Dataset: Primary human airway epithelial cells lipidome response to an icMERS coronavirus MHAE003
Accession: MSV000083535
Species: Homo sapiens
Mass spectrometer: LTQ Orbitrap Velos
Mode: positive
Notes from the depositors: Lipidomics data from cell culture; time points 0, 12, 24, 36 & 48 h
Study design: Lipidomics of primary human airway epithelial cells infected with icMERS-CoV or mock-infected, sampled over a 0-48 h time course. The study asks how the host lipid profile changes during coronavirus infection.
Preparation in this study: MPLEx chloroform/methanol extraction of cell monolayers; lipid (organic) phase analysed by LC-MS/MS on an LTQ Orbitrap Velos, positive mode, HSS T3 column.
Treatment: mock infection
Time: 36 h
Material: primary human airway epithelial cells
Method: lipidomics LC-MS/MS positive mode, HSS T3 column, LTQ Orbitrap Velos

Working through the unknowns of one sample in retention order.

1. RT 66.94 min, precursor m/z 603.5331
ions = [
    (95.086, 100, "C7H11+"),
    (109.101, 72, "C8H13+"),
    (121.101, 58, "C9H13+"),
    (97.101, 52, "C7H13+"),
    (135.117, 47, "C10H15+"),
    (123.117, 35, "C9H15+"),
    (93.070, 29, "C7H9+"),
    (107.086, 27, "C8H11+"),
    (111.117, 23, "C8H15+"),
    (149.132, 23, "C11H17+"),
    (137.132, 14, "C10H17+"),
    (265.252, 13, "C18H33O+"),
    (151.148, 10, "C11H19+"),
    (247.242, 9, "C18H31+"),
    (163.148, 9, "C12H19+"),
    (165.164, 7, "C12H21+"),
    (111.081, 6, "C7H11O+"),
    (99.080, 6, "C6H11O+"),
    (153.127, 5, "C10H17O+"),
    (97.065, 5, "C6H9O+"),
    (113.096, 5, "C7H13O+"),
    (139.111, 4, "C9H15O+"),
    (177.164, 4),
    (125.096, 4),
    (125.133, 3),
    (127.112, 3),
    (167.143, 3),
    (91.054, 3)
]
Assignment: Ion C39H71O4+, likely [M+H-H2O]+ of C39H72O5; structure open.

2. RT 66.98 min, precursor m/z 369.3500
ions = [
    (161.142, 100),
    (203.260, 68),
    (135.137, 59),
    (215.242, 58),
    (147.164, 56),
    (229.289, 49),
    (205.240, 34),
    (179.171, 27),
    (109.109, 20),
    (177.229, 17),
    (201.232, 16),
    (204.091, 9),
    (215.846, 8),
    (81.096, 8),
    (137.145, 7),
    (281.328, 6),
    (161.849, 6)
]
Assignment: Ion formula C27H45+; adduct and structure open. This scan alone may not settle the call. Some main peaks are unassigned, so the spectrum may be mixed.

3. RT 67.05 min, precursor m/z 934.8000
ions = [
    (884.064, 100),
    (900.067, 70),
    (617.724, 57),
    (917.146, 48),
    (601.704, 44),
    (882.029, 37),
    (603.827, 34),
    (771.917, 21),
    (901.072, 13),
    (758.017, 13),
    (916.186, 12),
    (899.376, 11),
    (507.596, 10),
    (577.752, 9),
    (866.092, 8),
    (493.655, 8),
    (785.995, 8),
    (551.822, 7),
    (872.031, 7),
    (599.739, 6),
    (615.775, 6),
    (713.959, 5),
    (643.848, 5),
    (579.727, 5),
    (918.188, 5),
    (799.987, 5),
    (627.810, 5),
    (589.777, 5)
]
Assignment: Ion formula probably C57H108NO8+. This scan alone may not settle the call. Some main peaks are unassigned, so the spectrum may be mixed.

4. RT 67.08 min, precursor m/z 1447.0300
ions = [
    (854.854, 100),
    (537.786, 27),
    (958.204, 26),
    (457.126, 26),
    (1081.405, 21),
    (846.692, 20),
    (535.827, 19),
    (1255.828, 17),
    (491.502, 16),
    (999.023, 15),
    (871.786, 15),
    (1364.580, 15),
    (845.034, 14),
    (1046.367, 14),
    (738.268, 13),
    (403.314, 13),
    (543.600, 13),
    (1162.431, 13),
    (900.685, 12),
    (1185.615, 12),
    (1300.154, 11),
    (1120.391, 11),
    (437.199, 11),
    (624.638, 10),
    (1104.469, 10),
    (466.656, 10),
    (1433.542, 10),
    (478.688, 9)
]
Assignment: Ion formula probably C79H150NO17P2+. This ion alone may not settle the call. Some main peaks are unassigned, so the spectrum may be mixed.

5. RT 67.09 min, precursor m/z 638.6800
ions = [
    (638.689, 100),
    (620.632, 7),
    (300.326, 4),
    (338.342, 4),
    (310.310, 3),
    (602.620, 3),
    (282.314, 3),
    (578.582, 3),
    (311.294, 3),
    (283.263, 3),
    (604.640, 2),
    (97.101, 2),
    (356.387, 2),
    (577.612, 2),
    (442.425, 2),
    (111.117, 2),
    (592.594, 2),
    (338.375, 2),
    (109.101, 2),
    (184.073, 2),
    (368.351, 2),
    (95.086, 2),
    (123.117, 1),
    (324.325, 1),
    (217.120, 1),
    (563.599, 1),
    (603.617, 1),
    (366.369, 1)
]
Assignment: Small ions: 123.117 C9H15+, 111.117 C8H15+, 109.101 C8H13+, 97.101 C7H13+, 95.086 C7H11+. Formula: undetermined. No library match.

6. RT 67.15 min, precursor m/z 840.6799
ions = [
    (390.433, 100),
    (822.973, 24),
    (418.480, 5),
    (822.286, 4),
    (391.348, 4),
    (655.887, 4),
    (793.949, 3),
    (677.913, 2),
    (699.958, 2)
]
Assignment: Ion formula probably C49H95NO7P+. Some main peaks are unassigned, so the spectrum may be mixed.

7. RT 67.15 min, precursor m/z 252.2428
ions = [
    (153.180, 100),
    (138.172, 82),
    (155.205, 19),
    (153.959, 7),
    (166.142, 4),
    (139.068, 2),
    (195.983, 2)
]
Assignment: Ion formula C15H30N3+; adduct and structure open. This scan alone may not settle the call. Some main peaks are unassigned, so the spectrum may be mixed.

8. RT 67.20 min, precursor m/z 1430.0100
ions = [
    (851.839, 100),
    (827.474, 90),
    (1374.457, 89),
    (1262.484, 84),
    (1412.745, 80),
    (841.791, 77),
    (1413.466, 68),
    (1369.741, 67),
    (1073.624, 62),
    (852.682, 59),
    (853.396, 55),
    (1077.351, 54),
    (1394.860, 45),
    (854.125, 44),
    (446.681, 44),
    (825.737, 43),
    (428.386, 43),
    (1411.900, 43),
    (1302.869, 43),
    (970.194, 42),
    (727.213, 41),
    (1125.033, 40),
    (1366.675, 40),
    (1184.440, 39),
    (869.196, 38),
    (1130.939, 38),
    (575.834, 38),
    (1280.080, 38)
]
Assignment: Ion formula probably C79H147O17P2+. This ion alone may not settle the call. Some main peaks are unassigned, so the spectrum may be mixed.

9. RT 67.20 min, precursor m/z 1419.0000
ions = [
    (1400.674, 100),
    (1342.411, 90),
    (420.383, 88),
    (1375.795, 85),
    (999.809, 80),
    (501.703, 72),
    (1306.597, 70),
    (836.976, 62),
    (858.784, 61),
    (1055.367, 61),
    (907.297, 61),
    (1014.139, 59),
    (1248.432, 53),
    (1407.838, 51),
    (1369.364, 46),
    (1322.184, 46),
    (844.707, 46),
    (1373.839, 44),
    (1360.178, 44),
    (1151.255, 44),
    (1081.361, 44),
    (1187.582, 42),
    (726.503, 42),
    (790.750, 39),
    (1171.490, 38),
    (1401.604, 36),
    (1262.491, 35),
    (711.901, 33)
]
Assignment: Ion formula probably C77H146NO17P2+. This scan alone may not settle the call. Some main peaks are unassigned, so the spectrum may be mixed.

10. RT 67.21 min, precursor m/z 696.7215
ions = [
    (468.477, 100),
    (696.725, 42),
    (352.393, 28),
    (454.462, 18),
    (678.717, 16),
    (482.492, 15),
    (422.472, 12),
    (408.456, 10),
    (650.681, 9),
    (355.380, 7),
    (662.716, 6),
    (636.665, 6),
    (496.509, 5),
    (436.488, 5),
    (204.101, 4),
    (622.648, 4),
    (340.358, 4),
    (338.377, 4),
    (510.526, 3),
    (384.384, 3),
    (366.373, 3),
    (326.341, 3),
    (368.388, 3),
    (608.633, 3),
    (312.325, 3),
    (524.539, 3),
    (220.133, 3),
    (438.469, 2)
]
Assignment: Ranked ion formulas (unconfirmed): C45H94NO3+ (score 0.46, explains 100%). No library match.

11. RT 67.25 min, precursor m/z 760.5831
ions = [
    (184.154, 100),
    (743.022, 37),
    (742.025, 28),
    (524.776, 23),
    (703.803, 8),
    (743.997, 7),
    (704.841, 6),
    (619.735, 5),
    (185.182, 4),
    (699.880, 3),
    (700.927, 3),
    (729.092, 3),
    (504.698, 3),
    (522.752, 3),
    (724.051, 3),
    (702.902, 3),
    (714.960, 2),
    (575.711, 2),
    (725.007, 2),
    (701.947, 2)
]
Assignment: Ion formula probably C42H83NO8P+. This scan alone may not settle the call. Some main peaks are unassigned, so the spectrum may be mixed.

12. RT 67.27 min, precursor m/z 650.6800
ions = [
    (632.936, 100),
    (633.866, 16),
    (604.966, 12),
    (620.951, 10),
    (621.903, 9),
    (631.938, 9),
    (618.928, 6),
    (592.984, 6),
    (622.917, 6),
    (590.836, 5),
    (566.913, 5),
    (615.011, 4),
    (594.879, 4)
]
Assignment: Ion formula probably C43H88NO2+. This scan alone may not settle the call.

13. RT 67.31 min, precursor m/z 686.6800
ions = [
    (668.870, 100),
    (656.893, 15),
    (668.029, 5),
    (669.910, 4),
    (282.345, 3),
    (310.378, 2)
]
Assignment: Ion formula C46H88NO2+; adduct and structure open. This scan alone may not settle the call. Some main peaks are unassigned, so the spectrum may be mixed.

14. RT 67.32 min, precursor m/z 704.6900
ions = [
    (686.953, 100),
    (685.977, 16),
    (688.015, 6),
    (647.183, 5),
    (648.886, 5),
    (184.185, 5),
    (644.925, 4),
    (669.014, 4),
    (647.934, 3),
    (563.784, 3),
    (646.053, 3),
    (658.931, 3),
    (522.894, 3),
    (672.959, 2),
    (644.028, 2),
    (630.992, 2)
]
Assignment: Ion formula probably C46H90NO3+. This ion alone may not settle the call.

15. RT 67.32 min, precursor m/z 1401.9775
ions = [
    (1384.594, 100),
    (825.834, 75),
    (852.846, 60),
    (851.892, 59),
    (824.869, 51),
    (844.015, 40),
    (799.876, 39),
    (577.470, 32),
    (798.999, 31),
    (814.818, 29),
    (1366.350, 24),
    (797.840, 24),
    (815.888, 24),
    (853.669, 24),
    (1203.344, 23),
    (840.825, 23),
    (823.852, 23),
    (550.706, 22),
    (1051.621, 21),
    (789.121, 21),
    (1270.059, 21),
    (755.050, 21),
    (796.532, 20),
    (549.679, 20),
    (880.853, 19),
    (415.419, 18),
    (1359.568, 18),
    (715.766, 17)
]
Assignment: Ion formula probably C77H143O17P2+. This ion alone may not settle the call. Some main peaks are unassigned, so the spectrum may be mixed.

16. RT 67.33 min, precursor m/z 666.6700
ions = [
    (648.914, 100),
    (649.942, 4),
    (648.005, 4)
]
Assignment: Ion formula C43H88NO3+; adduct and structure open. This scan alone may not settle the call. Some main peaks are unassigned, so the spectrum may be mixed.

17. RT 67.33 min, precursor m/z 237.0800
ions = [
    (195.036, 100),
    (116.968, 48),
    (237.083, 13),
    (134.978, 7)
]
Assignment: Probably not a sample metabolite as such: calcium adduct ion, CaC8H21O3S+.

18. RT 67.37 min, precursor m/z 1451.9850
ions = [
    (274.969, 100),
    (603.534, 43),
    (575.502, 43),
    (256.958, 11, "C3H8NaO8P2+"),
    (265.252, 8),
    (95.086, 6, "C7H11+"),
    (121.101, 5, "C9H13+"),
    (176.992, 4),
    (135.117, 3),
    (109.101, 3),
    (237.220, 3),
    (97.101, 3),
    (149.132, 3),
    (195.002, 3),
    (877.489, 2),
    (849.457, 2),
    (111.117, 2),
    (123.116, 2)
]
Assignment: Ion C79H146NaO17P2+, likely [M+Na]+ of C79H146O17P2; structure open.

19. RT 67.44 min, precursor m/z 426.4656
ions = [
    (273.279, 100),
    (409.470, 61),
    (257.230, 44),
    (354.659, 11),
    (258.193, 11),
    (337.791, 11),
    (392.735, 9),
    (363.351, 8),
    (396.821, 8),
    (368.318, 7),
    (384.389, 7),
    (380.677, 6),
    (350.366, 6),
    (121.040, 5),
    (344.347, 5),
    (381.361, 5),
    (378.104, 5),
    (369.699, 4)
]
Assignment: Ion formula C28H60NO+; adduct and structure open. This scan alone may not settle the call. Some main peaks are unassigned, so the spectrum may be mixed.
